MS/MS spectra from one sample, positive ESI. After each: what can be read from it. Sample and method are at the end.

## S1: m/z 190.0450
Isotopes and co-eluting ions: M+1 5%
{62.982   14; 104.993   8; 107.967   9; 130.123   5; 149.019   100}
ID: Ranked ion formulas (unconfirmed): C8H13ClNS+ (60% of fragment height). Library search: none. It comes off at 7.7 min. Energy setting: 30.

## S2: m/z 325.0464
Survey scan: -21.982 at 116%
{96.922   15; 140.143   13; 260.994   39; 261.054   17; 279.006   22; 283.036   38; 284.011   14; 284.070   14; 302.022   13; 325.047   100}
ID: Neutral losses: C2H2O to 283.036, C2H6O to 279.006. Formula: undetermined. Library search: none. It comes off at 8.5 min. Energy setting: 30.

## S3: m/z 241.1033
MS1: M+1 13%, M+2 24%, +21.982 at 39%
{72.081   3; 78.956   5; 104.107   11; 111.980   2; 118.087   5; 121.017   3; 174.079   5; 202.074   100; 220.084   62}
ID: Formula: undetermined. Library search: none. It comes off at 9.2 min. Energy setting: 30.

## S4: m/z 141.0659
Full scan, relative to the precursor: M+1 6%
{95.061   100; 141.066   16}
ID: Likely formula C6H8N2O2 ([M+H]+, ion C6H9N2O2+). It comes off at 9.7 min. Energy setting: 30.
Possible structures for C6H8N2O2 [M+H]+ (probability): Methylimidazoleacetic acid, Cn1cnc(CC(=O)O)c1, p=0.32; not listed, p=0.68
Fragment ions: 141.066 C6H9N2O2+ precursor; 95.061 C5H7N2+ loss of CH2O2

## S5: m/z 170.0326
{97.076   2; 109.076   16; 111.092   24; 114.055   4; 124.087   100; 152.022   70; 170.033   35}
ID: The ion is C4H9KN3O2+. This ion alone may not settle the call. It comes off at 10.5 min. Energy setting: 30.

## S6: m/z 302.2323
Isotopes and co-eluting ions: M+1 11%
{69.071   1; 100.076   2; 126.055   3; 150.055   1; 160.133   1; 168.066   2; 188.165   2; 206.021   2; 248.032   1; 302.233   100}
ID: The ion is C16H32NO4+. This scan alone may not settle the call. It comes off at 11.4 min. Energy setting: 30.
Fragment ions: 302.233 C16H32NO4+ precursor; 188.165 C10H22NO2+ loss of C6H10O2; 160.133 C8H18NO2+ loss of C8H14O2; 126.055 C6H8NO2+ loss of C10H24O2; 100.076 C5H10NO+; 69.071 C5H9+

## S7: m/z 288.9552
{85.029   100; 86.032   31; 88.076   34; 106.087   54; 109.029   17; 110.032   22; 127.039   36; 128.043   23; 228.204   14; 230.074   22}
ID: Small ions: 88.076 C4H10NO+, 85.029 C4H5O2+. Formula: undetermined. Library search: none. It comes off at 11.4 min. Energy setting: 30.

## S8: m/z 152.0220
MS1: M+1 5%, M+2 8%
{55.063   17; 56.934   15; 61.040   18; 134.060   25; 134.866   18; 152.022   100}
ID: The ion is C4H7KN3O+. This ion alone may not settle the call. It comes off at 11.9 min. Energy setting: 30.

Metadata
Organism or sample type: Mus musculus
Mass spectrometer: Thermo Q Exactive HF-X Orbitrap
Material: Liver
Method: HILIC positive mode
Genotype: hepatic Pptc7 knockout
Extract: acetonitrile/methanol/water 4/4/2
Treatment: fasting 18 h
Sample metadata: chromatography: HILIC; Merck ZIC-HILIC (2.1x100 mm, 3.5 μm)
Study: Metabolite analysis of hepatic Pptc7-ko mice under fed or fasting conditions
